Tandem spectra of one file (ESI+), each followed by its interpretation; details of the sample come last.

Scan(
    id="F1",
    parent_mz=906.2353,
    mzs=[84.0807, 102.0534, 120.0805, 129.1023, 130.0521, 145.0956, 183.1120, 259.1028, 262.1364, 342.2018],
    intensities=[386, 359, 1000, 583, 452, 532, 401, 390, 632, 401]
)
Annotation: Low-mass fragments fit 129.1023 C6H13N2O+, 120.0805 C8H10N+, 84.0807 C5H10N+. No formula scored well. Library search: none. Eluted at 342 s.

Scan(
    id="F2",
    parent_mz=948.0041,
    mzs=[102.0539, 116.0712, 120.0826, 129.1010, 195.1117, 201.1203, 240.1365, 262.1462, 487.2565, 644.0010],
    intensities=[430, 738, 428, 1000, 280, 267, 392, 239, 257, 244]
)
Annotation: Low-mass fragments fit 116.0712 C5H10NO2+, 102.0539 C4H8NO2+. No formula scored well. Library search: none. Eluted at 331 s.

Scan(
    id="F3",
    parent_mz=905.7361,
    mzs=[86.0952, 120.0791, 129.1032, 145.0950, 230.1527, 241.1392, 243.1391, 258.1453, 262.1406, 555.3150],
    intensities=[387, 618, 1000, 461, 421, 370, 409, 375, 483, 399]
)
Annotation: No formula scored well. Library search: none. Eluted at 373 s.

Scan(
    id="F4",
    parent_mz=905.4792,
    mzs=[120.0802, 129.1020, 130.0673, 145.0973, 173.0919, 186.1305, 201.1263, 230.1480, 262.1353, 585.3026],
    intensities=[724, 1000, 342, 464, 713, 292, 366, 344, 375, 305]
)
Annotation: Low-mass fragments fit 120.0802 C8H10N+. No formula scored well. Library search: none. Eluted at 343 s.

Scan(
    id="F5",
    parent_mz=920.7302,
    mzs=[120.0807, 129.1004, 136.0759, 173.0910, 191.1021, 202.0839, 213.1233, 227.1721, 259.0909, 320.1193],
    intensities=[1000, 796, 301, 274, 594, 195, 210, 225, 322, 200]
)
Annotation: Low-mass fragments fit 136.0759 C8H10NO+, 120.0807 C8H10N+. No formula scored well. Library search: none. Eluted at 323 s.

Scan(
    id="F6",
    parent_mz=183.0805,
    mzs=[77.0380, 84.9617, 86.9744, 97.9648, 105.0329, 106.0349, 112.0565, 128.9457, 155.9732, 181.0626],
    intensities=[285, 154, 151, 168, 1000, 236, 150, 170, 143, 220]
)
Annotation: Ion C13H11O+, likely [M+H]+ of C13H10O; structure open. Some main peaks are unassigned, so the spectrum may be mixed. Eluted at 339 s.

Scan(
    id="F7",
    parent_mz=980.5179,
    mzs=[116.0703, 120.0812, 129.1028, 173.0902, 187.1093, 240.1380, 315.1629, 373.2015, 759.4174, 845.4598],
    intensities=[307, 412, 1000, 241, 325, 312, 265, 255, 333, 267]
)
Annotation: Low-mass fragments fit 129.1028 C6H13N2O+, 120.0812 C8H10N+, 116.0703 C5H10NO2+. No formula scored well. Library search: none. Eluted at 403 s.

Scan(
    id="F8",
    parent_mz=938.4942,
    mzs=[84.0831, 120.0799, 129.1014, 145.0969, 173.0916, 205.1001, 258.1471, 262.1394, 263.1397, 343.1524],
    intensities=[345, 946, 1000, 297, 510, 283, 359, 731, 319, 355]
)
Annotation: Low-mass fragments fit 173.0916 C7H13N2O3+, 145.0969 C6H13N2O2+, 120.0799 C8H10N+. No formula scored well. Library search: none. Eluted at 392 s.

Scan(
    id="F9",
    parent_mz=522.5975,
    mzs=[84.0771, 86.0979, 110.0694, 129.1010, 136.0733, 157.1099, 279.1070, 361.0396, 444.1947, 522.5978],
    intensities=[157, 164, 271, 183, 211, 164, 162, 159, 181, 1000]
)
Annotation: Ion formula probably C36H76N+. Some main peaks are unassigned, so the spectrum may be mixed. Eluted at 254 s.

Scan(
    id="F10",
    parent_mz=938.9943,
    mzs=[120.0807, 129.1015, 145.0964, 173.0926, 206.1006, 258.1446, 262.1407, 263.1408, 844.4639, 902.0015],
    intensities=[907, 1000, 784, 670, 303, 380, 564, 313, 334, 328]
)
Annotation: Low-mass fragments fit 145.0964 C6H13N2O2+, 120.0807 C8H10N+. No formula scored well. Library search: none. Eluted at 360 s.

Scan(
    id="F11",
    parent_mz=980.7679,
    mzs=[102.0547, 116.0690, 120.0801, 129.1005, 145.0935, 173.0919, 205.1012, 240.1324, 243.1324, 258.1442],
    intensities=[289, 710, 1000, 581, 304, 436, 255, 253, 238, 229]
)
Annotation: Low-mass fragments fit 120.0801 C8H10N+, 102.0547 C4H8NO2+. No formula scored well. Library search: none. Eluted at 372 s.

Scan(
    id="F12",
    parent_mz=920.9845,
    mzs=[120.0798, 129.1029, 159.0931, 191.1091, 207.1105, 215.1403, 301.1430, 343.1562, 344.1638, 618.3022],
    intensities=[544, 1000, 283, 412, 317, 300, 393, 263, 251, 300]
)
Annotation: Low-mass fragments fit 129.1029 C6H13N2O+, 120.0798 C8H10N+. No formula scored well. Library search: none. Eluted at 305 s.

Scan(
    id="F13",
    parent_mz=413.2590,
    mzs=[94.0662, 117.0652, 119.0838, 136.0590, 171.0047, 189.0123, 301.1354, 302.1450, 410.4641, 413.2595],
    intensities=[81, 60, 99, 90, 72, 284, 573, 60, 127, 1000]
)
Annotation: Low-mass fragments fit 117.0652 C4H9N2O2+. No formula scored well. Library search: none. Eluted at 554 s.

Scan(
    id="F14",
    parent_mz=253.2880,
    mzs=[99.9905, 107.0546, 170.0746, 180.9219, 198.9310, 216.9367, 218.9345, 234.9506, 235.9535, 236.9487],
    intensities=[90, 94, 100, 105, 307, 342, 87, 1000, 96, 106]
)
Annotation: No formula scored well. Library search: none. Eluted at 43 s.

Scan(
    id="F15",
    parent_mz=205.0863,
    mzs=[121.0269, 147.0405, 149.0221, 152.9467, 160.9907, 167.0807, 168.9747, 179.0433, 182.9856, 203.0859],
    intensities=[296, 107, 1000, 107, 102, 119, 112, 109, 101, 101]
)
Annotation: Ion formula probably C12H13O3+. Eluted at 421 s.

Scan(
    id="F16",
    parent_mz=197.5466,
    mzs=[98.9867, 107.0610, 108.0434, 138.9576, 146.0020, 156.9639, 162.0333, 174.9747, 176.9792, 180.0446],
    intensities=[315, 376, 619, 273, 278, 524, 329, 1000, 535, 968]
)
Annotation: No formula scored well. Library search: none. Eluted at 162 s.

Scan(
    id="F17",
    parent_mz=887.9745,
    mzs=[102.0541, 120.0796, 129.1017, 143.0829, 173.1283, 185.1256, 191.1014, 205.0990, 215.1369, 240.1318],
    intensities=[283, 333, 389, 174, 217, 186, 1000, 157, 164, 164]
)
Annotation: Low-mass fragments fit 102.0541 C4H8NO2+. No formula scored well. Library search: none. Eluted at 334 s.

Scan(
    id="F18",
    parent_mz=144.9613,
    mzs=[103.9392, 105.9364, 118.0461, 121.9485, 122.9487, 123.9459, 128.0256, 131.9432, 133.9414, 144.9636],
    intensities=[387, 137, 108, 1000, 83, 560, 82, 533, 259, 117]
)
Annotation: Likely inorganic or metal-containing ion. Eluted at 839 s.

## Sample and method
Acquired on: maXis
Study design: Bacterial isolates from the International Space Station were extracted with 50% methanol and profiled by C18 LC-MS/MS in positive mode. The study pairs metabolomic data with metagenomes of each isolate. Runs include isolate samples, solvent and resuspension buffer blanks.
Method: C18 reversed phase, positive mode, maXis Impact
Run type: blank
Data set: Metabolome vs Metagenome Project
